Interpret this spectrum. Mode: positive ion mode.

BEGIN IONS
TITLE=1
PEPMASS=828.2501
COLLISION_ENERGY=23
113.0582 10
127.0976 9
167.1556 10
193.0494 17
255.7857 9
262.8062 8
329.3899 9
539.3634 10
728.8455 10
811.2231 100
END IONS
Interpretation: Losses from the precursor: NH3 to 811.2231. Retention 240 s.

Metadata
Source: Homo sapiens
Mass spectrometer: Thermo Orbitrap Exploris 240
Run details: treatment: mock infection; time: 48 hours post infection; strain: HFF-hTERT fibroblasts; material: cultured fibroblast cells; chromatography: Reversed phase; Phenomenex Kinetex C18 (100 x 2.1mm,2.6um); infection status: Uninfected
Title: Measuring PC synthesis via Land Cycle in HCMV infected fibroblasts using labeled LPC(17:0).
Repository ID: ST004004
